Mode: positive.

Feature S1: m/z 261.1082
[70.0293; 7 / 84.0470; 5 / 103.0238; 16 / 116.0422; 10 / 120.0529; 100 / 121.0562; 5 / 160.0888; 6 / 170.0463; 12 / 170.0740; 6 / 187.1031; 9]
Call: Low-mass fragments fit 70.0293 C3H4NO+. Ranked ion formulas (unconfirmed): C10H17N2O6+, score 0.14. Retention 2.5 min.

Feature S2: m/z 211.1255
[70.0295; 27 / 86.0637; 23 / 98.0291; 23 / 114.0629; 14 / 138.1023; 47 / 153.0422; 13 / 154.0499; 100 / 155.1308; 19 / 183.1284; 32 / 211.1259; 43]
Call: Unknown. Retention 2.6 min.

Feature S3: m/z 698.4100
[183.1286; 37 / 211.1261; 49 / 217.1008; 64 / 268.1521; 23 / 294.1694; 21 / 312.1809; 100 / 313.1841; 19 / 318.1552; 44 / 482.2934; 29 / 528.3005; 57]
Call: Unknown. Retention 2.6 min.

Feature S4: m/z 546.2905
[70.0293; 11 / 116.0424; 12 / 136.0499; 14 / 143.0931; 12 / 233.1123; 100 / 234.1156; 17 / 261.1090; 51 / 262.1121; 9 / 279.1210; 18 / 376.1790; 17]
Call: Low-mass fragments fit 143.0931 C5H11N4O+, 70.0293 C3H4NO+. Retention 2.7 min.

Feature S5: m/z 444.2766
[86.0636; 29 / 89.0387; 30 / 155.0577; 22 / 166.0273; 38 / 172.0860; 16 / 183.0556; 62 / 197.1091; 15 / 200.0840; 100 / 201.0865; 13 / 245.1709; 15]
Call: Low-mass fragments fit 89.0387 C7H5+. Retention 2.7 min.

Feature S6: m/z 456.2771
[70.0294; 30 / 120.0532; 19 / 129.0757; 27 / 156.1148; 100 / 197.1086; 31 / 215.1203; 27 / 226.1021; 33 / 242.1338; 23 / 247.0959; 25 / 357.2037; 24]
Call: Unassigned. Retention 2.7 min.

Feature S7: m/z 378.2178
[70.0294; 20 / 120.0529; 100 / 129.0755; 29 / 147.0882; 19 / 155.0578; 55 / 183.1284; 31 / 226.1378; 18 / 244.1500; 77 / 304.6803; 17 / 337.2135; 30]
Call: Not annotated. Retention 2.7 min.

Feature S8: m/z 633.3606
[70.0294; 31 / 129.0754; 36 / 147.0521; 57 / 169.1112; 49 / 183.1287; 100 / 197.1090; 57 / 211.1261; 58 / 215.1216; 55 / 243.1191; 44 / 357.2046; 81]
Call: Not annotated. Retention 2.8 min.

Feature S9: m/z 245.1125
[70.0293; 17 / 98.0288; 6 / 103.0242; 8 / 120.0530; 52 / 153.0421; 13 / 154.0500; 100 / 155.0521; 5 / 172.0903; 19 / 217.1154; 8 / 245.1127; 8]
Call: Neutral losses: C3H9NO2 to 154.0500. Low-mass fragments fit 154.0500 C7H8NO3+. Retention 2.9 min.

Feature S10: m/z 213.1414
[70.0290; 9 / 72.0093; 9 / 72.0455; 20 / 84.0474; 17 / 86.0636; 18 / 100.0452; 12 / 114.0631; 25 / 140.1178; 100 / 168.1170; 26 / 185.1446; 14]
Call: Unassigned. Retention 3.0 min.

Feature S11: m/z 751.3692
[166.0637; 31 / 197.1090; 32 / 233.1120; 34 / 261.1094; 57 [C11H13N6O2+] / 263.1250; 88 [C11H15N6O2+] / 326.1610; 64 [C17H20N5O2+] / 360.1834; 30 [C23H24N2O2+•] / 489.2309; 100 [C19H33N6O9+] / 490.2346; 32 / 751.3679; 85 [C38H51N6O10+ precursor]]
Call: Ion formula probably C38H51N6O10+. The call may need more than this one scan. (p = 0.53). Retention 3.1 min.
Structure candidates for C38H50N6O10 [M+H]+, most likely first: CC(C)C(NC(=O)C1CCCN1C(=O)C(N)Cc1ccc(O)cc1)C(=O)NC(CCC(=O)O)C(=O)N1CCCC1C(=O)NC(Cc1ccccc1)C(=O)O (0.35) | none of these (0.65)

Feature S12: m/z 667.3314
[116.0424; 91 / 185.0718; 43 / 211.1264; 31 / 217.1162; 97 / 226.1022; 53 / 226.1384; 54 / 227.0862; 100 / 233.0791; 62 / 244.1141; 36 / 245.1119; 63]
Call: Not annotated. Retention 3.1 min.

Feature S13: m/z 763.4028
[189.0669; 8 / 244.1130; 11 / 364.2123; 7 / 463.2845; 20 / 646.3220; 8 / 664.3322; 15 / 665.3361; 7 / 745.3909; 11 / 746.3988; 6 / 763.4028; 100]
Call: Neutral losses: H2O to 745.3909. Retention 4.0 min.

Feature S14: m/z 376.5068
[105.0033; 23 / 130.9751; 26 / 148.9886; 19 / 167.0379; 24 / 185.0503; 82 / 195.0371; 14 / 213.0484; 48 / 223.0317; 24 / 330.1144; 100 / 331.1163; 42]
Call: Reads as inorganic or metal-containing ion. A better scan would help confirm this. (p = 0.73). Retention 4.1 min.

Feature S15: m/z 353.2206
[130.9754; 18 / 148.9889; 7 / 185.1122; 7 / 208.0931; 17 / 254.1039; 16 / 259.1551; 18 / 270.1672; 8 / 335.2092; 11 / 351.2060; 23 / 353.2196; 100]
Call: Neutral losses: H2O to 335.2092. Retention 4.1 min.

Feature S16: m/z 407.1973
[70.0295; 2 [C3H4NO+] / 130.9735; 1 / 211.1254; 1 / 231.1052; 1 [C17H13N+•] / 263.0677; 2 / 350.1213; 2 / 351.1327; 14 [C20H19N2O4+] / 352.1355; 4 / 405.2545; 2 / 407.1968; 100 [C24H27N2O4+ precursor]]
Call: Ion formula probably C24H27N2O4+. (p = 0.54). Retention 4.1 min.

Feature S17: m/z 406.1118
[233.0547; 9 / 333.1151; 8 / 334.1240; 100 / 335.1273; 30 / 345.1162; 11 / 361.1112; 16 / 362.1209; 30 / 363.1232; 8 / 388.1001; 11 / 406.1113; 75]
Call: Neutral losses: H2O to 388.1001, CO2 to 362.1209. Retention 4.2 min.

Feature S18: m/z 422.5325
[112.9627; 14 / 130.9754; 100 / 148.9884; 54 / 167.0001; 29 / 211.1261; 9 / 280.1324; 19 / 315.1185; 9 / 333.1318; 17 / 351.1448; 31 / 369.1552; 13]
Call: Reads as inorganic or metal-containing ion. A better scan would help confirm this. (p = 0.78). Retention 4.2 min.

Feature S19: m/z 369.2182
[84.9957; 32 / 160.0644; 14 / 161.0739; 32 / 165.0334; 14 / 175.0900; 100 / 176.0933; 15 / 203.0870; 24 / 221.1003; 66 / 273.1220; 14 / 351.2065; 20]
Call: Neutral losses: H2O to 351.2065. Retention 4.3 min.

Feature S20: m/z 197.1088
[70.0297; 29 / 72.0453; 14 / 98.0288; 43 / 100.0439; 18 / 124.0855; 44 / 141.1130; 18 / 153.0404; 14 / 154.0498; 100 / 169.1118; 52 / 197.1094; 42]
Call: No confident match or formula. Retention 4.5 min.

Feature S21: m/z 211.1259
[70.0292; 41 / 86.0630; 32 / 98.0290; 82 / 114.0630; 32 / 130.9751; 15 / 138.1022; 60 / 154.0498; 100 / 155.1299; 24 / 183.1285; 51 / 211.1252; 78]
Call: Unassigned. Retention 4.5 min.

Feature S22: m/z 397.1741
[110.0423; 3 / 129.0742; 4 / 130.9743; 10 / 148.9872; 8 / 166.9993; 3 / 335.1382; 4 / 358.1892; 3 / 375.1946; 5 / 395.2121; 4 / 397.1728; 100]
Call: Ion formula probably C20H26N2NaO5+. A better scan would help confirm this. Retention 4.6 min.

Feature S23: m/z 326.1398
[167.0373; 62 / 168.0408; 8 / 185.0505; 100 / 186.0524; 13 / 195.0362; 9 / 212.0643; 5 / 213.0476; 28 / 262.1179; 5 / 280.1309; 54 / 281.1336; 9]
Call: Likely formula C19H19NO4 ([M+H]+, ion C19H20NO4+). Much of the strong signal is not assigned to this ion. Retention 4.6 min.

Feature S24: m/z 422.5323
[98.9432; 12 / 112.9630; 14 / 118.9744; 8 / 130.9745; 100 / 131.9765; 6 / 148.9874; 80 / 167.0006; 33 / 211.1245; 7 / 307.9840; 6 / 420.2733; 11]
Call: Reads as inorganic or metal-containing ion. (p = 0.80). Retention 4.8 min.

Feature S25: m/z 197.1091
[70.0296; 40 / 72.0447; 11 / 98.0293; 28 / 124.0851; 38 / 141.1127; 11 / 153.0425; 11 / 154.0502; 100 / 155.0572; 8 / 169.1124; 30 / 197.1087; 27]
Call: Unassigned. Retention 5.2 min.

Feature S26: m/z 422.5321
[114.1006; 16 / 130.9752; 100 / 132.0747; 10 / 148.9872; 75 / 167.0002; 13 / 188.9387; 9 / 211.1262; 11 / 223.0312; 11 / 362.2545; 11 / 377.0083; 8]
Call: Reads as inorganic or metal-containing ion. (p = 0.80). Retention 5.4 min.

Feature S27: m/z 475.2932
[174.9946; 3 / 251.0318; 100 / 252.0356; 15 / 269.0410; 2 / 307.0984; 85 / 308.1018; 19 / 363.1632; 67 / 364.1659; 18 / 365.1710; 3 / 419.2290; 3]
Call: Ion formula probably C26H35N8O+. This ion alone may not settle the call. Much of the strong signal is not assigned to this ion. Retention 5.7 min.

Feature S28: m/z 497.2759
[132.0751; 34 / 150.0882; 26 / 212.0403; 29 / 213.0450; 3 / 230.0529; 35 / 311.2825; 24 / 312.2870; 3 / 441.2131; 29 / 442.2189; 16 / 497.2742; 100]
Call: Ion formula probably C27H37N4O5+. A better scan would help confirm this. Retention 5.7 min.

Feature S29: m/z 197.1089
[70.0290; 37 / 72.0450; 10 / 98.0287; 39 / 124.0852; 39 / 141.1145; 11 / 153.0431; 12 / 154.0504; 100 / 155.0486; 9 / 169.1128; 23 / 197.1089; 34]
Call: Neutral losses: CO to 169.1128. Retention 5.8 min.

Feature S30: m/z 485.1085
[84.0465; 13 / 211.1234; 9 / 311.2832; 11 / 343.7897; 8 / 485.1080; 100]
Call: Reads as siloxane background ion. A better scan would help confirm this. (p = 0.93). Retention 5.8 min.

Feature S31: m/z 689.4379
[83.0524; 4 / 137.0432; 5 / 194.9834; 100 / 195.9879; 4 / 495.4395; 22 / 496.4422; 8 / 517.4194; 5 / 523.4728; 9 [C33H63O4+] / 575.4672; 4 / 689.4324; 12 [C34H67NaO10P+ precursor]]
Call: Ion formula probably C34H67NaO10P+. (p = 0.64). Retention 6.2 min.

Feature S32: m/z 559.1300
[223.0467; 5 [C6H9ClN6Na+] / 224.0469; 2 / 227.0244; 2 / 263.1276; 3 / 285.9951; 2 / 286.9883; 2 / 355.0550; 2 / 357.0625; 5 / 360.1841; 3 [C23H24N2O2+•] / 559.1288; 100 [C26H25ClN6NaO3S+ precursor]]
Call: Ion formula probably C26H25ClN6NaO3S+. A better scan would help confirm this. (p = 0.69). Retention 6.2 min.
Structure candidates for C26H25ClN6O3S [M+Na]+, most likely first: N#CCCN(C1CCCC1)S(=O)(=O)c1ccc(Nc2ncc3c(n2)-c2ccc(Cl)cc2NC(=O)C3)cc1 (0.08) | [C-]#[N+]CCN(C1CCCC1)S(=O)(=O)c1ccc(Nc2ncc3c(n2)-c2ccc(Cl)cc2NC(=O)C3)cc1 (0.03) | none of these (0.89)

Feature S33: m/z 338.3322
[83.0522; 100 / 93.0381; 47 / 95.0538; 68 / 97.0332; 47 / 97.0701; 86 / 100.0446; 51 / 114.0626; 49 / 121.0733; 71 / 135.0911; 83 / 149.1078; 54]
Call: Unassigned. Retention 6.8 min.

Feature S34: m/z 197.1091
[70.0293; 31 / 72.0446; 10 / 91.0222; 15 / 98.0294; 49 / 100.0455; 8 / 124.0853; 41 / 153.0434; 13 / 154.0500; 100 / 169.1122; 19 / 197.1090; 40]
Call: No confident match or formula. Retention 7.0 min.

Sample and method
Sample origin: Staphylococcus sp.
Instrument: impact HD
Material: culture extract of skin isolate
Setting: human skin isolate
Extract: SPE HLB, 100% MeOH elution
Medium: TSB
Project: Human Skin Microbiome Isolates
